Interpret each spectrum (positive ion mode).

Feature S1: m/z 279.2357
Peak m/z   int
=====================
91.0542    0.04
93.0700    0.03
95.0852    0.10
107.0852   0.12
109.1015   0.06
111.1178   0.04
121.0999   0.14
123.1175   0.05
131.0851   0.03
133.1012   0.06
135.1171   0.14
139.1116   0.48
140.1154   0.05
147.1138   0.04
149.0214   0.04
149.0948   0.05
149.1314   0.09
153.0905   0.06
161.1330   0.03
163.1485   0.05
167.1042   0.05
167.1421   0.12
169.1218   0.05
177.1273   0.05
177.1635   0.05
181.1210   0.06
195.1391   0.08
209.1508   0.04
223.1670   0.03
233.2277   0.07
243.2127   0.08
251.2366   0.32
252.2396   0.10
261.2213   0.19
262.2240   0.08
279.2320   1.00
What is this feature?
No confident formula. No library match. Retention 562 s.

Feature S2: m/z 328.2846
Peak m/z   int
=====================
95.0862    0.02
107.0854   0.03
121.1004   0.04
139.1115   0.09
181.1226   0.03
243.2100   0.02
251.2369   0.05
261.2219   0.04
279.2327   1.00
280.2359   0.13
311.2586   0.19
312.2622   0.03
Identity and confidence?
Probably FA 18:2;O methyl ester, C19H34O3, as [M+NH4]+. (p = 0.75). Retention 562 s.
Fragment ions: 311.2586 C19H35O3+; 279.2327 C18H31O2+; 261.2219 C18H29O+; 251.2369 C17H31O+; 139.1115 C9H15O+

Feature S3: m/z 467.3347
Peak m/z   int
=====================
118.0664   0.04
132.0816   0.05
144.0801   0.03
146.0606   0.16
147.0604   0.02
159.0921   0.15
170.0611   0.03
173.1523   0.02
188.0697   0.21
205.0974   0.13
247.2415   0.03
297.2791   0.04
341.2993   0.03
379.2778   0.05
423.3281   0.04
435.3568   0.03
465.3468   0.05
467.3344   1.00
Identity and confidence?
Low-mass fragments fit 144.0801 C10H10N+, 132.0816 C9H10N+. No confident formula. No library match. Retention 584 s.

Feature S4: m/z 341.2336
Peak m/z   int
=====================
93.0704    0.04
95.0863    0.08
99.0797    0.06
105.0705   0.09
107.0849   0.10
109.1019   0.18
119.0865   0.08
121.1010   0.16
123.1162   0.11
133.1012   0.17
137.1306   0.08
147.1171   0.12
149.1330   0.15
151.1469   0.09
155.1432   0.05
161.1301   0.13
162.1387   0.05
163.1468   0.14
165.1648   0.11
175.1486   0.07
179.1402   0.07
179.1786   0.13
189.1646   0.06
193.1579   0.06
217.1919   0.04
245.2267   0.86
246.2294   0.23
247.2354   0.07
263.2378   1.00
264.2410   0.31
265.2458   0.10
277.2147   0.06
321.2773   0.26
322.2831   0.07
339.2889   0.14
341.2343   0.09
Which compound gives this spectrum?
Low-mass fragments fit 155.1432 C10H19O+, 149.1330 C11H17+, 147.1171 C11H15+, 133.1012 C10H13+, 123.1162 C9H15+, 121.1010 C9H13+, 109.1019 C8H13+, 107.0849 C8H11+, 105.0705 C8H9+, 95.0863 C7H11+. No confident formula. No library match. Retention 591 s.

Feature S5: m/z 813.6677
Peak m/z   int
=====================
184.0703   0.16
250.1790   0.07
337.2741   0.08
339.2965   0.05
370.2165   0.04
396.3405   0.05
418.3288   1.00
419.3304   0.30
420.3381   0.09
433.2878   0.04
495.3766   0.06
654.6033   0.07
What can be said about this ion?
Tentatively the lipid FA 18:1 amide of leucine (C24H45NO3, [2M+Na]+). Another ion of the same compound would help confirm this. (p = 0.66). Retention 605 s.
Fragment ions: 654.6033 C40H80NO5+; 339.2965 C18H40N2NaO2+; 337.2741 C21H37O3+; 250.1790 C15H24NO2+

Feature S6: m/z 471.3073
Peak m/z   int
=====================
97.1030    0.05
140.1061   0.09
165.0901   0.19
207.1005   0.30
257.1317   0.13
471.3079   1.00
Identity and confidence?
Formula candidates: C24H43N2O7+, score 0.14. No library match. Retention 617 s.

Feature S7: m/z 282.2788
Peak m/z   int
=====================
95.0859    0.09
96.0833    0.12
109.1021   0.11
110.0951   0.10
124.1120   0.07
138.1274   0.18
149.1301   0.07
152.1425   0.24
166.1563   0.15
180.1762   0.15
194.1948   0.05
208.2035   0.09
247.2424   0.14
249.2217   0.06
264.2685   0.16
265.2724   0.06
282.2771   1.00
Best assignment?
The ion is C18H36NO+. This scan alone may not settle the call. Retention 635 s.

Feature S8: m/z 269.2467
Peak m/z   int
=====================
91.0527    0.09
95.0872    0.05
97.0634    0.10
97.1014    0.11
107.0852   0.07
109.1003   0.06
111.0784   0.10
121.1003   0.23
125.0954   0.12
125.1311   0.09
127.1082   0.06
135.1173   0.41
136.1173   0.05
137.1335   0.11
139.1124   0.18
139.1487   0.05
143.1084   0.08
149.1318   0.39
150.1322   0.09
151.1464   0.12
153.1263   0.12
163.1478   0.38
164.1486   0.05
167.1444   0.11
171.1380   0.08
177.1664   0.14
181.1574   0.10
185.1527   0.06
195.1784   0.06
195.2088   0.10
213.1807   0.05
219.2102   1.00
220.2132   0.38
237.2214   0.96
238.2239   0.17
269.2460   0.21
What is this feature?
The ion is C17H33O2+. Class: Fatty Acyls. (p = 1.00). Retention 640 s.
Fragment ions: 269.2460 precursor; 237.2214 C16H29O+; 219.2102 C16H27+; 185.1527 C11H21O2+; 181.1574 C12H21O+; 171.1380 C10H19O2+; 153.1263 C10H17O+; 139.1487 C10H19+; 139.1124 C9H15O+; 135.1173 C10H15+; 125.0954 C8H13O+; 121.1003 C9H13+; 109.1003 C8H13+; 107.0852 C8H11+; 97.1014 C7H13+

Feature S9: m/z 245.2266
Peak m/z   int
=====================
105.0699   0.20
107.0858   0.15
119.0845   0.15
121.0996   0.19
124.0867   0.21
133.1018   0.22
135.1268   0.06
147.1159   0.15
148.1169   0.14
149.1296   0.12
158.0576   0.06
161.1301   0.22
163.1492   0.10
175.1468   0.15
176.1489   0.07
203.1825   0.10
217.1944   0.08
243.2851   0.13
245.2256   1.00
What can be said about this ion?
The ion is C18H29+. Another ion of the same compound would help confirm this. Retention 652 s.

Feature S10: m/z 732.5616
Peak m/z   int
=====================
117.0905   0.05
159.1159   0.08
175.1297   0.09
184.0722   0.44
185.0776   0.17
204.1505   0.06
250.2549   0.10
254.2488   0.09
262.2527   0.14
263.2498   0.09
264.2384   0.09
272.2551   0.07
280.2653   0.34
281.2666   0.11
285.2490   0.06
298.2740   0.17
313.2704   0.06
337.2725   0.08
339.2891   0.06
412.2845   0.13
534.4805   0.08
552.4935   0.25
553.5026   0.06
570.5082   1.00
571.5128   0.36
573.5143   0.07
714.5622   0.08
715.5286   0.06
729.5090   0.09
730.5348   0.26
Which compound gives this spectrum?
Losses from the precursor: C6H10O5 to 570.5082. Low-mass fragments fit 159.1159 C12H15+. No confident formula. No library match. Retention 660 s.

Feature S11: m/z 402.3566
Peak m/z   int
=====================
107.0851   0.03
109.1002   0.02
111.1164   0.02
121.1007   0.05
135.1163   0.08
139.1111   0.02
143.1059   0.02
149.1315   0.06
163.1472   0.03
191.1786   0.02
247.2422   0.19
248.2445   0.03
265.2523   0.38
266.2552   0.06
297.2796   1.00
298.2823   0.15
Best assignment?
Low-mass fragments fit 149.1315 C11H17+, 135.1163 C10H15+. Formula candidates: C23H48NO4+, score 0.28. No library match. Retention 691 s.

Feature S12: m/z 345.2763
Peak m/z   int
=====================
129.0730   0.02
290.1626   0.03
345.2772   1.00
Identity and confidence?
Ion formula probably C21H38NaO2+. Another ion of the same compound would help confirm this. Retention 694 s.

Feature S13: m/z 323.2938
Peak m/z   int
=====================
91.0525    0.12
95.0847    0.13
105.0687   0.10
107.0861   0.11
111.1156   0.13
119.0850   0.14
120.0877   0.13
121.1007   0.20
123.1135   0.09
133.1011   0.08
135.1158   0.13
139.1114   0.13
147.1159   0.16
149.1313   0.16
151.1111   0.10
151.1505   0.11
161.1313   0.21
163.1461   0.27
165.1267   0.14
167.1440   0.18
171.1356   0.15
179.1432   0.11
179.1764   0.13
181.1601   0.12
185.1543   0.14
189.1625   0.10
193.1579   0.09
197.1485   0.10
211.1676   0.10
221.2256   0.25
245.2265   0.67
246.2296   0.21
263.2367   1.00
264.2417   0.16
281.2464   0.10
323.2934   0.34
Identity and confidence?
Probably FA 18:2 ester of propanol, C21H38O2, as [M+H]+. (p = 0.76). Retention 695 s.
Fragment ions: 323.2934 precursor; 281.2464 C18H33O2+; 263.2367 C18H31O+; 245.2265 C18H29+; 221.2256 C16H29+; 193.1579 C13H21O+; 185.1543 C11H21O2+; 179.1432 C12H19O+; 165.1267 C11H17O+; 161.1313 C12H17+; 151.1111 C10H15O+; 149.1313 C11H17+; 147.1159 C11H15+; 139.1114 C9H15O+; 135.1158 C10H15+; 133.1011 C10H13+; 121.1007 C9H13+; 119.0850 C9H11+; 107.0861 C8H11+; 105.0687 C8H9+; 95.0847 C7H11+

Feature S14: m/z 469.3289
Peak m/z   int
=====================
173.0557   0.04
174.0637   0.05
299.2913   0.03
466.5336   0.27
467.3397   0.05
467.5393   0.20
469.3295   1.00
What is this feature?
The ion is C28H46NaO4+. Another ion of the same compound would help confirm this. Retention 701 s.

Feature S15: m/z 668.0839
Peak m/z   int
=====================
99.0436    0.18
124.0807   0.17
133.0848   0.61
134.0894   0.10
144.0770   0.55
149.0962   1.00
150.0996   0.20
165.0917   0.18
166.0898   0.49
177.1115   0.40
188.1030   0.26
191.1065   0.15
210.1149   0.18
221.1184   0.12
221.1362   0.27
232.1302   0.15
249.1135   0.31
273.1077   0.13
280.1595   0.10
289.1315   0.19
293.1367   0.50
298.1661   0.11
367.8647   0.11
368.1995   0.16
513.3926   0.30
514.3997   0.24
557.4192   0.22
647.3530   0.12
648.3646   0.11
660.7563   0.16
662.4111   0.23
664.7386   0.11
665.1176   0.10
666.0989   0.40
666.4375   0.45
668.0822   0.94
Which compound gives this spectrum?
Low-mass fragments fit 165.0917 C10H13O2+, 149.0962 C10H13O+. No confident formula. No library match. Retention 713 s.

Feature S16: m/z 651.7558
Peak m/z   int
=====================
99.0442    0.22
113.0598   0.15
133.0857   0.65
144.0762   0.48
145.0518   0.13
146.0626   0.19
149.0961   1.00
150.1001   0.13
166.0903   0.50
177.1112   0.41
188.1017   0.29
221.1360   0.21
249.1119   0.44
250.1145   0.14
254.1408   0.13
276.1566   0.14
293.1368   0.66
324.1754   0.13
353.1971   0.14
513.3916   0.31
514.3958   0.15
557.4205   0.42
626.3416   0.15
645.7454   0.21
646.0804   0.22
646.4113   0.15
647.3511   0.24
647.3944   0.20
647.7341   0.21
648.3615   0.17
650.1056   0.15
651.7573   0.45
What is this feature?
Low-mass fragments fit 149.0961 C10H13O+, 144.0762 C5H10N3O2+, 113.0598 C6H9O2+, 99.0442 C5H7O2+. No confident formula. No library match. Retention 715 s.

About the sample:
Organism: Homo sapiens
Acquired on: maXis
Study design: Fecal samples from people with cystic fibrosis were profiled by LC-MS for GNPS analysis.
This injection: material: feces; clinical group: cystic fibrosis
Data set: CF Fecal study
